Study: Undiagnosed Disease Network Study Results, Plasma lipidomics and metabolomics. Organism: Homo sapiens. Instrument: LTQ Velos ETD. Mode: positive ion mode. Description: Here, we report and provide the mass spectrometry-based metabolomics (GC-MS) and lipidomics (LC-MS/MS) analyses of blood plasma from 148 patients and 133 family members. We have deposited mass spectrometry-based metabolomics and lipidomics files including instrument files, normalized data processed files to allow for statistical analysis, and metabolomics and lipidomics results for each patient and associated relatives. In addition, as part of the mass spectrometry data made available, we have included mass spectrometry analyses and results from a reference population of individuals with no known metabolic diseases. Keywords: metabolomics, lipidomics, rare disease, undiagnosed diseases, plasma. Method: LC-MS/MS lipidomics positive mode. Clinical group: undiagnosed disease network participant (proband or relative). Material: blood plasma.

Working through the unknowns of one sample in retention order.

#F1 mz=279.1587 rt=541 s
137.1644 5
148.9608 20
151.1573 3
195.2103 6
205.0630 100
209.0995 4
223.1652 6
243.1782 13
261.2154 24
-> The ion is C16H23O4+. This scan alone may not settle the call. Some main peaks are unassigned, so the spectrum may be mixed.

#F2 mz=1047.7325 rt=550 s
104.1068 48 C5H14NO+
184.0732 82 C5H15NO4P+
506.3608 17
524.3707 100
525.3754 4
-> The ion is C52H109N2O14P2+. Class: Glycerophospholipids.

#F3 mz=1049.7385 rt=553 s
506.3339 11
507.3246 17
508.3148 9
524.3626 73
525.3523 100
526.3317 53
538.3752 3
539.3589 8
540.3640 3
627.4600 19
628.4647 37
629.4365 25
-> The ion is C52H109N2O14P2+. What was isolated is the M+2 isotope of that ion.

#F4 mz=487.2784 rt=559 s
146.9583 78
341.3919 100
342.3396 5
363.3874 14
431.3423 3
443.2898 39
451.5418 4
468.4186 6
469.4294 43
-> Ion formula probably C23H45NaO7P+. This scan alone may not settle the call.

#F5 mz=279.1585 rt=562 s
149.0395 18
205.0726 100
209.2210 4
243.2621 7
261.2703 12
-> The ion is C16H23O4+. This scan alone may not settle the call. Some main peaks are unassigned, so the spectrum may be mixed.

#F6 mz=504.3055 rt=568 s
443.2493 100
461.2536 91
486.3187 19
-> The ion is C23H48NNaO7P+. This scan alone may not settle the call.

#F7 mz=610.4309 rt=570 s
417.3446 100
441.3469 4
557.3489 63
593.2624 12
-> The ion is C34H60NO8+. Class: Prenol lipids. This scan alone may not settle the call.

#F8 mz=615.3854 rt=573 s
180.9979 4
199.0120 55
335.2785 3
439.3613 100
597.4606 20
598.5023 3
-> The ion is C34H56NaO8+. This ion alone may not settle the call.

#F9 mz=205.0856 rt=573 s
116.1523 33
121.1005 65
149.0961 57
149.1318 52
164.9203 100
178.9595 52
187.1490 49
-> Ion formula probably C12H13O3+. This scan alone may not settle the call.

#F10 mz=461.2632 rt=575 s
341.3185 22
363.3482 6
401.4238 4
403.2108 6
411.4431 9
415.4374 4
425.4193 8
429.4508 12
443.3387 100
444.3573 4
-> The ion is C21H43NaO7P+. This scan alone may not settle the call. Some main peaks are unassigned, so the spectrum may be mixed.

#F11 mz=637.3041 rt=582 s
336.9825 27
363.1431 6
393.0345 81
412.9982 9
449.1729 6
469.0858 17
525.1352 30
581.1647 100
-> Ion formula probably C33H51O8P2+. This scan alone may not settle the call.

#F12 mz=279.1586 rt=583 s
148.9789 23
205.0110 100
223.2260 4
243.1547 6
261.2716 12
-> The ion is C16H23O4+. This scan alone may not settle the call. Some main peaks are unassigned, so the spectrum may be mixed.

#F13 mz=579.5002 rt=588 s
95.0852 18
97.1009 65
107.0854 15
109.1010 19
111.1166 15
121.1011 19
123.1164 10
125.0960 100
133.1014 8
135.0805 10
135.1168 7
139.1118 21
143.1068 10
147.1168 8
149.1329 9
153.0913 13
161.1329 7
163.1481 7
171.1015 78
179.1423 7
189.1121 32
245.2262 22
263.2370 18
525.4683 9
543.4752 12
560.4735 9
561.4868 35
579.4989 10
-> Low-mass fragments fit 171.1015 C9H15O3+, 163.1481 C12H19+, 161.1329 C12H17+, 153.0913 C9H13O2+, 149.1329 C11H17+, 147.1168 C11H15+, 143.1068 C8H15O2+, 139.1118 C9H15O+, 135.1168 C10H15+, 135.0805 C9H11O+, 133.1014 C10H13+, 125.0960 C8H13O+, 123.1164 C9H15+, 121.1011 C9H13+, 111.1166 C8H15+, 109.1010 C8H13+, 107.0854 C8H11+, 97.1009 C7H13+, 95.0852 C7H11+. Formula: undetermined. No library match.

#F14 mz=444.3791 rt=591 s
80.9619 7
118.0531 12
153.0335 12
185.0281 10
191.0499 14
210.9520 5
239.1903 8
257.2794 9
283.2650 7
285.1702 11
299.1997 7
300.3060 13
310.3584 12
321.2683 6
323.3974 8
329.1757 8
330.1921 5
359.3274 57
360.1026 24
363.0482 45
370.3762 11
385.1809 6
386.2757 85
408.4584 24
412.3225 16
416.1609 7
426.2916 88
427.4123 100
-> Likely siloxane background ion. This scan alone may not settle the call.

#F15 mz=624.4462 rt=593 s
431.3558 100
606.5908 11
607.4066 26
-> Ion formula probably C35H62NO8+. This scan alone may not settle the call.

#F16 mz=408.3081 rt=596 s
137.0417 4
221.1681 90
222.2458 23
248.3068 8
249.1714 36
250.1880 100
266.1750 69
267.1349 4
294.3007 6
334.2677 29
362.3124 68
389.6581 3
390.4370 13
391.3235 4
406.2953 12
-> Ion formula probably C24H42NO4+. This scan alone may not settle the call. Some main peaks are unassigned, so the spectrum may be mixed.

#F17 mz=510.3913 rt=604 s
104.1068 100 C5H14NO+
124.9998 4 C2H6O4P+
184.0733 24 C5H15NO4P+
510.3912 71 precursor
-> Likely the lipid LPC O-18:0 (C26H56NO6P, [M+H]+).

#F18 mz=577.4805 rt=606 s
95.0853 20 C7H11+
97.1009 15 C7H13+
109.1011 18 C8H13+
121.1012 11 C9H13+
123.1167 10 C9H15+
125.0961 15 C8H13O+
135.1169 11 C10H15+
149.1329 7 C11H17+
155.1066 8 C9H15O2+
161.1322 7 C12H17+
171.1015 11 C9H15O3+
265.2168 6 C17H29O2+
277.2155 7 C18H29O2+
279.2319 21 C18H31O2+
291.2316 7 C19H31O2+
293.2484 8 C19H33O2+
295.1885 11
297.2033 96
305.2450 7
307.2626 7 C20H35O2+
333.0820 7
353.2667 11
391.3569 9 C26H47O2+
405.3726 24 C27H49O2+
415.3554 8 C28H47O2+
523.4504 13 C36H59O2+
541.4615 37 C36H61O3+
559.4718 100 C36H63O4+
-> Likely formula C36H64O5 ([M+H]+, ion C36H65O5+).

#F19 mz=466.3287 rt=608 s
312.3306 27
448.3183 100 C23H47NO5P+
449.3453 12
-> Ion formula probably C23H49NO6P+.
